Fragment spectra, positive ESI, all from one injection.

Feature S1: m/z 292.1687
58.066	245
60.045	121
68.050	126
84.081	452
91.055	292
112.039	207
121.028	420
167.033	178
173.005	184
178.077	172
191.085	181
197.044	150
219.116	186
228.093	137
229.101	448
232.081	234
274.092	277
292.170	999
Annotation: Tentative composition C20H22NO+. Retention 142 s.
Chance of each structure for C20H21NO [M+H]+: Cotriptyline, CN(C)CC(=O)C=C1c2ccccc2CCc2ccccc21 46%; other 54%

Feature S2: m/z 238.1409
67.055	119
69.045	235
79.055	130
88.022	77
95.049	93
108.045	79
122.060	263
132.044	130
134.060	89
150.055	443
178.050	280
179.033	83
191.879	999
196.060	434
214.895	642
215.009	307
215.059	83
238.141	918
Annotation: Ion formula C11H21NNaO3+; adduct and structure open. This ion alone may not settle the call. Much of the strong signal is not assigned to this ion. Retention 143 s.

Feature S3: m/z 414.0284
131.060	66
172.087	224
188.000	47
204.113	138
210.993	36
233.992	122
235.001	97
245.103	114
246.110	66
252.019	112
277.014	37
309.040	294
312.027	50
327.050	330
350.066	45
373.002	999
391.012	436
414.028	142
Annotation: Low-mass fragments fit 172.087 C10H10N3+, 131.060 C8H7N2+. Retention 146 s.

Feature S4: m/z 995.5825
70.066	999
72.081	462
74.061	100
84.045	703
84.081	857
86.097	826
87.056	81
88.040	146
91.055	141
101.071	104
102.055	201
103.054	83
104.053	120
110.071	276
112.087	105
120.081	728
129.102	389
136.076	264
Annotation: Low-mass fragments fit 86.097 C5H12N+, 84.081 C5H10N+, 70.066 C4H8N+. Commonly read as 86.097 (leucine or isoleucine immonium), 84.081 (lysine or pipecolate immonium), 70.066 (proline immonium), though other structures fit. Retention 158 s.

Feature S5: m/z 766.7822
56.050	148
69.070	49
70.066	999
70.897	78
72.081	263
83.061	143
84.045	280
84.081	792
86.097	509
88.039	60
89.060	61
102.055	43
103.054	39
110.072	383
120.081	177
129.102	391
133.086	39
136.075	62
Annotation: Low-mass fragments fit 86.097 C5H12N+, 84.081 C5H10N+, 70.066 C4H8N+. Commonly read as 86.097 (leucine or isoleucine immonium), 84.081 (lysine or pipecolate immonium), 70.066 (proline immonium), though other structures fit. Retention 141 s.

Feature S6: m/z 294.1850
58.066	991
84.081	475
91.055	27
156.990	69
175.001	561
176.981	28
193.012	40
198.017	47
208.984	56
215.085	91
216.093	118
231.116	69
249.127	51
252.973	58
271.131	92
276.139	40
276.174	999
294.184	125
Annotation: Ion formula C20H24NO+; adduct and structure open. Likely class: Dibenzocycloheptenes. Retention 145 s.

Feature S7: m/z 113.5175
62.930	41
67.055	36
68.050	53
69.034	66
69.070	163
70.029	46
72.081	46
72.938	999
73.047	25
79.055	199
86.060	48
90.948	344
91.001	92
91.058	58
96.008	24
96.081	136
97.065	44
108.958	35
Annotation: No annotation. Retention 152 s.

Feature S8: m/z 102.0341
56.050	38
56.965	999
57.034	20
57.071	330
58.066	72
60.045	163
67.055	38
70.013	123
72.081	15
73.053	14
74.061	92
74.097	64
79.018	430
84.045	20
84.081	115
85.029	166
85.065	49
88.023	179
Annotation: No annotation. Retention 150 s.

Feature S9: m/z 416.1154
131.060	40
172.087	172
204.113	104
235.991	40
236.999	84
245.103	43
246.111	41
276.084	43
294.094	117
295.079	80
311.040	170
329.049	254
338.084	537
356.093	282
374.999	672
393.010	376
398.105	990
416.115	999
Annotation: Mass differences fit H2O to 398.105. [M+Na]+ of C15H23NO11; a weak lead is CC(=O)NC1C(O)CC(O)(C(=O)O)OC1C(OC(C)=O)C(O)COC(C)=O or something close to it. This ion alone may not settle the call. Retention 152 s.

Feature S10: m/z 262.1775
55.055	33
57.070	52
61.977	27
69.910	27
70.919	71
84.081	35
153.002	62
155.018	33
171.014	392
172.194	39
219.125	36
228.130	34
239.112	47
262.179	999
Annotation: Ion formula C14H25NNaO2+; adduct and structure open. This ion alone may not settle the call. Retention 158 s.

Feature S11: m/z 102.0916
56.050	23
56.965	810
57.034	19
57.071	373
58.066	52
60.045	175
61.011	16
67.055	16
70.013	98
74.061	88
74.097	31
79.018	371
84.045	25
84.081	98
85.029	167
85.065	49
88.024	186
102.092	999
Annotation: Mass differences fit H2O to 84.081, C2H4 to 74.061, C3H6 to 60.045, CH3NO to 57.071. Tentative composition C5H12NO+. Retention 155 s.

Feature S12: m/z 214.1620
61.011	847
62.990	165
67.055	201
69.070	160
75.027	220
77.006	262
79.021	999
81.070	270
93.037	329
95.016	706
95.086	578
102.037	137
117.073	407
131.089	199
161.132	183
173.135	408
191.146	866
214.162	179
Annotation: Tentative composition C12H24NS+. The call may need more than this one scan. Retention 153 s.

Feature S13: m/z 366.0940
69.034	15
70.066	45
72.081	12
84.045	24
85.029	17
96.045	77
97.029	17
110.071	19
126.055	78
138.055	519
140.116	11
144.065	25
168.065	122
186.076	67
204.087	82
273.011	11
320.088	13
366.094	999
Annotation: Low-mass fragments fit 138.055 C7H8NO2+, 96.045 C5H6NO+, 70.066 C4H8N+. Retention 146 s.

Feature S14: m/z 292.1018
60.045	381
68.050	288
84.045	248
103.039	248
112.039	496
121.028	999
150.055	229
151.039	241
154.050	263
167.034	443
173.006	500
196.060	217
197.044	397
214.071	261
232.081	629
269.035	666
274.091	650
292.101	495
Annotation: Mass differences fit H2O to 274.091, C2H4O2 to 232.081, C6H12O6 to 112.039. [M+H-H2O]+ of C11H19NO9; best candidate, uncertain: N-acetylneuraminate, CC(=O)NC1C(O)CC(O)(C(=O)O)OC1C(O)C(O)CO. Likely class: Organooxygen compounds. Retention 139 s.
Chance of each structure: N-acetylneuraminate, CC(=O)NC1C(O)CC(O)(C(=O)O)OC1C(O)C(O)CO as [M+H-H2O]+ 51%; 5-N-Acetyl-2-deoxy-2,3-didehydro-neuraminic acid, CC(=O)NC1C(O)C=C(C(=O)O)OC1C(O)C(O)CO as [M+H]+ 15%; CC(=O)NC1C(O)CC2(O)OC1C(C(O)CO)OC2=O as [M+H]+ 5%; CC(=O)NC1C2CC(O)(OC1C(O)C(O)CO)C(=O)O2 as [M+H]+ 5%; CC(=O)NC(C(O)C(O)CO)C1OC(O)(C(=O)O)CC1O as [M+H-H2O]+ 5%; other 19%

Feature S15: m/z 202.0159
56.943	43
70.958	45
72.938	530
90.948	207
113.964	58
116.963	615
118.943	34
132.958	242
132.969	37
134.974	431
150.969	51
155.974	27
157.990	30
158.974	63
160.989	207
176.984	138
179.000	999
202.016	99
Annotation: Likely inorganic or metal-containing ion. Retention 138 s.

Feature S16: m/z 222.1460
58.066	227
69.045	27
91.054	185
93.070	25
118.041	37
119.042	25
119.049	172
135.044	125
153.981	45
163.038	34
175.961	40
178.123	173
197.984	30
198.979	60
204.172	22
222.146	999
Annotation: Ion formula C11H21NNaO2+; adduct and structure open. This ion alone may not settle the call. Retention 147 s.

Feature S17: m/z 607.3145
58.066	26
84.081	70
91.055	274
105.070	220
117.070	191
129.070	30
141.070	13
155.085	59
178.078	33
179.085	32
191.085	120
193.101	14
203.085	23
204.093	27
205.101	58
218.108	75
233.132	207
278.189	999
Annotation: Low-mass fragments fit 117.070 C9H9+, 105.070 C8H9+, 91.055 C7H7+. Commonly read as 91.055 (benzyl or tropylium), though other structures fit. Ranked ion formulas (unconfirmed): C30H47N4O7S+, score 0.09. Retention 149 s.

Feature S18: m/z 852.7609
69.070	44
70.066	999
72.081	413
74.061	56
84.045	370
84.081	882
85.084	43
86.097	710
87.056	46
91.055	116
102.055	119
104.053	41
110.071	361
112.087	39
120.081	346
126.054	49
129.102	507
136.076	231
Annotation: Low-mass fragments fit 86.097 C5H12N+, 84.081 C5H10N+, 70.066 C4H8N+. Commonly read as 86.097 (leucine or isoleucine immonium), 84.081 (lysine or pipecolate immonium), 70.066 (proline immonium), though other structures fit. Retention 150 s.

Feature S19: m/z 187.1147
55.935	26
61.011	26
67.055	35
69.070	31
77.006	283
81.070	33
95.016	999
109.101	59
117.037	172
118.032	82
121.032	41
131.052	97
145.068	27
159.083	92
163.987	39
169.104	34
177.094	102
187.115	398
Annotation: Tentative composition C10H19OS+. The call may need more than this one scan. Much of the strong signal is not assigned to this ion. Retention 141 s.

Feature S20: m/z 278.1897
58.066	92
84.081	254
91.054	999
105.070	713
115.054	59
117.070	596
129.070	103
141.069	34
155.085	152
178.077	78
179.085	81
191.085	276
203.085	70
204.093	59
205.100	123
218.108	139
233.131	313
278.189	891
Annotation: Low-mass fragments fit 117.070 C9H9+, 105.070 C8H9+, 91.054 C7H7+. Commonly read as 91.054 (benzyl or tropylium), though other structures fit. Ranked ion formulas (unconfirmed): C20H24N+, score 0.81. If right, neutral C20H23N, [M+H]+. Retention 147 s.

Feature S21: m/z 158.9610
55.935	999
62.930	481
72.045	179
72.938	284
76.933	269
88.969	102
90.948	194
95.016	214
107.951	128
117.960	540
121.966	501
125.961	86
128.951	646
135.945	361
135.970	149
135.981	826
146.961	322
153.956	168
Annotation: Likely inorganic or metal-containing ion. Retention 143 s.

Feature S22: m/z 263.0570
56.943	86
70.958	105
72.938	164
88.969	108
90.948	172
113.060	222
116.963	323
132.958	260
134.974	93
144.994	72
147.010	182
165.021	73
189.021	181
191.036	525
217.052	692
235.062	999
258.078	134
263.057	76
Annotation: Reads as iron adduct ion (FeC9H19O5+). Retention 138 s.

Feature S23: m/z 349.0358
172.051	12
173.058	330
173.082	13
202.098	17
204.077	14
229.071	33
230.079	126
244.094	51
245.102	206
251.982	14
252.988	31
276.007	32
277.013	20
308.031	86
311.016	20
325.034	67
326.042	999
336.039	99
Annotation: Ion formula C12H14KN4O4S+; adduct and structure open. This ion alone may not settle the call. Much of the strong signal is not assigned to this ion. Retention 144 s.

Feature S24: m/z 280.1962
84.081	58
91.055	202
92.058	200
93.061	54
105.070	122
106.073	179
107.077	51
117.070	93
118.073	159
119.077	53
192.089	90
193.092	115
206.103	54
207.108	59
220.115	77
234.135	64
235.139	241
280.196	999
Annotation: Mass differences fit C2H7N to 235.139. Retention 149 s.

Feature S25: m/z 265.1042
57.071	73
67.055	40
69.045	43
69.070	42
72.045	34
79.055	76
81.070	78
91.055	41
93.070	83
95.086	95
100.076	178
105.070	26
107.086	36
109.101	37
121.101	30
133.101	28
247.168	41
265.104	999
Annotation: Low-mass fragments fit 100.076 C5H10NO+, 95.086 C7H11+, 93.070 C7H9+. Ranked ion formulas (unconfirmed): C10H13N6O3+, score 0.26. Retention 159 s.

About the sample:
Instrument: q-exactive plus
Sample metadata: run type: standard
Title: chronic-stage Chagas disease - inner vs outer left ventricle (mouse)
